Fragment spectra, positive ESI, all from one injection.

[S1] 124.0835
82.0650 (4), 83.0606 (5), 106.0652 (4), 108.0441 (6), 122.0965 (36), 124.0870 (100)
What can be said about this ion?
No confident formula. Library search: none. Elutes at 18.7 min.

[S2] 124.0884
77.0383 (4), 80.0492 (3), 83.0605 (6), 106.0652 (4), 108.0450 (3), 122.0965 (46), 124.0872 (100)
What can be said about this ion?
No confident formula. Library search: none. Elutes at 19.8 min.

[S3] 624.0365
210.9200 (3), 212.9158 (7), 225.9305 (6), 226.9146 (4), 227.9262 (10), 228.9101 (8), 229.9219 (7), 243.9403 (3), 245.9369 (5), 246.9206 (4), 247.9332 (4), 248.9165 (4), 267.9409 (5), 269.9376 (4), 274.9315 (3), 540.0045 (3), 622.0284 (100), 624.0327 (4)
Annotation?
Reads as inorganic or metal-containing ion. (p = 0.80). Elutes at 3.3 min.

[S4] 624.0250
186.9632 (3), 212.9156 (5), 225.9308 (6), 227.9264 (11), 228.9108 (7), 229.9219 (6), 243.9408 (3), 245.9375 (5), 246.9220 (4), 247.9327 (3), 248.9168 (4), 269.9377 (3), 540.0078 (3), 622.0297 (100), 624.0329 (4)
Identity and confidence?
Reads as inorganic or metal-containing ion. (p = 0.80). Elutes at 3.0 min.

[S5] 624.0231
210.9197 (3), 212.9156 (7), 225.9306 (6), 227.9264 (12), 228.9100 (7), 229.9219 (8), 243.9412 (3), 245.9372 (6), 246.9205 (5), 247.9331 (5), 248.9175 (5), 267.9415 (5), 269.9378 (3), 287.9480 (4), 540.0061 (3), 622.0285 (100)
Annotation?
Reads as inorganic or metal-containing ion. (p = 0.80). Elutes at 3.9 min.

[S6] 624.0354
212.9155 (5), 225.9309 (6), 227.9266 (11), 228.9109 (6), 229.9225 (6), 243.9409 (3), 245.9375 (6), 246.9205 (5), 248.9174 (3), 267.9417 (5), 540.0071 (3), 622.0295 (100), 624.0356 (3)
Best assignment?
Reads as inorganic or metal-containing ion. (p = 0.80). Elutes at 2.6 min.

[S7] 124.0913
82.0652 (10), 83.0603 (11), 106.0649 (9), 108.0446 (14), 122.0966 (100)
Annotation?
No confident formula. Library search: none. Elutes at 20.2 min.

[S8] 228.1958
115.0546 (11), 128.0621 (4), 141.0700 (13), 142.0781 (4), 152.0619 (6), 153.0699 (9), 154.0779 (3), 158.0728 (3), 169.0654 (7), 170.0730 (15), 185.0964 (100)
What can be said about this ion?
Tentative composition C13H26NO2+. Much of the strong signal is not assigned to this ion. Elutes at 12.4 min.

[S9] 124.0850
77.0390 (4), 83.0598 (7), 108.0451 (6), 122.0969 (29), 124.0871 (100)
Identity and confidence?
C6H10N3+; most likely C6H9N3 as [M+H]+. No structure assigned. Elutes at 18.8 min.

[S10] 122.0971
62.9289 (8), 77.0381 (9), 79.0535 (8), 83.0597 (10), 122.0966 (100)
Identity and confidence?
The ion is C8H12N+. Elutes at 19.0 min.

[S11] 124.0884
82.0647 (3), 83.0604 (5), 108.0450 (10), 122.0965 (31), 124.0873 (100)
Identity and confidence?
C6H10N3+; most likely C6H9N3 as [M+H]+. No structure assigned. Elutes at 18.4 min.

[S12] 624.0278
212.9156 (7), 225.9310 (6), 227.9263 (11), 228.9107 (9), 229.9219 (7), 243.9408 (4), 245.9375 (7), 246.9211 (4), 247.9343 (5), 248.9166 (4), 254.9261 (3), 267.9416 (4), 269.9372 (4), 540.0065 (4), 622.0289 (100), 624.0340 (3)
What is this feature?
Reads as inorganic or metal-containing ion. (p = 0.80). Elutes at 1.7 min.

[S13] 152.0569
110.0350 (25, C4H4N3O+), 135.0304 (38, C5H3N4O+), 152.0570 (100, C5H6N5O+ precursor)
What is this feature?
The ion is C5H6N5O+. Class: Imidazopyrimidines. (p = 1.00). Elutes at 1.4 min.

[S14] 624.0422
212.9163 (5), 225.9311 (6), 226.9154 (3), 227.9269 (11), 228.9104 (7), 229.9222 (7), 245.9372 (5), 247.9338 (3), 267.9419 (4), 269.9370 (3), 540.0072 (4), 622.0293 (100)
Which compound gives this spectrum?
Reads as inorganic or metal-containing ion. (p = 0.80). Elutes at 5.4 min.

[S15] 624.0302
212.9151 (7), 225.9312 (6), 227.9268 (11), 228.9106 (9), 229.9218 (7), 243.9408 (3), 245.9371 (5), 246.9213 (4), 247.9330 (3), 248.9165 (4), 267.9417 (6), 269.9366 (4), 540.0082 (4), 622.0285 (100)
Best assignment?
Reads as inorganic or metal-containing ion. (p = 0.80). Elutes at 11.0 min.

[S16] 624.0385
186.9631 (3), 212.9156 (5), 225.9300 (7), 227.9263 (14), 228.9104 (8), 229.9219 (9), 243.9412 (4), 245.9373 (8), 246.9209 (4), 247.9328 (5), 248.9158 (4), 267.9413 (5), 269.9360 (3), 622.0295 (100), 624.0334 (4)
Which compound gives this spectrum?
Reads as inorganic or metal-containing ion. (p = 0.80). Elutes at 10.5 min.

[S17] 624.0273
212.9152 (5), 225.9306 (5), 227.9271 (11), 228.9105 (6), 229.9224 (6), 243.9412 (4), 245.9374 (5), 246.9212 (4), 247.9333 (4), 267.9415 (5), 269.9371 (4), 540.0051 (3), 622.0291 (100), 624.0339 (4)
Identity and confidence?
Reads as inorganic or metal-containing ion. (p = 0.80). Elutes at 4.9 min.

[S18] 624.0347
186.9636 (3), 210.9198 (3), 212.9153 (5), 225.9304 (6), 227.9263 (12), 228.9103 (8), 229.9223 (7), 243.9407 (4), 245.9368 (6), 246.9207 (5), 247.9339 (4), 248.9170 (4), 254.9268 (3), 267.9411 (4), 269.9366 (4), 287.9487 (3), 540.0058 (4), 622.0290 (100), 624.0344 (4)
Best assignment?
Reads as inorganic or metal-containing ion. (p = 0.80). Elutes at 0.8 min.

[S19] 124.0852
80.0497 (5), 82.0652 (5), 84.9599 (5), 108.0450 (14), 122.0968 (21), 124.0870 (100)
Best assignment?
No confident formula. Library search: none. Elutes at 17.0 min.

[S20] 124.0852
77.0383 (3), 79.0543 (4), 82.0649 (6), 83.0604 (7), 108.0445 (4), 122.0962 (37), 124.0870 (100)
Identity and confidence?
No confident formula. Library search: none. Elutes at 19.7 min.

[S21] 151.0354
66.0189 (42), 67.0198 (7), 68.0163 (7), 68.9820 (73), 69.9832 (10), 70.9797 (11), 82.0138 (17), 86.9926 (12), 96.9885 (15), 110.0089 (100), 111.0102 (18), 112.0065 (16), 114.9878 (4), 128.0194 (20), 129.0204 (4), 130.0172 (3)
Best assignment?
Probably not a sample metabolite as such: magnesium adduct ion, MgC5H7N2O2+. (p = 0.53). Elutes at 1.1 min.

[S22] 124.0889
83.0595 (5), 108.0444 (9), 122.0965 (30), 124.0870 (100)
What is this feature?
C6H10N3+; most likely C6H9N3 as [M+H]+. No structure assigned. Elutes at 17.3 min.

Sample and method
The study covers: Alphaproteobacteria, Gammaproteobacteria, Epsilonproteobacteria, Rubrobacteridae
Instrument: maXis
Study design: Sixty difficult-to-grow marine and terrestrial bacterial strains from four phyla were cultivated and their intracellular metabolomes profiled by LC-MS/MS. The aim was to compare metabolic potential across strains and phyla and pre-select promising producers of novel natural products. The design has one extract per strain and no treatment groups.
Method: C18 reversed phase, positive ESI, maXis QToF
Extract: acetone extract of biomass
Material: bacterial cells
Dataset: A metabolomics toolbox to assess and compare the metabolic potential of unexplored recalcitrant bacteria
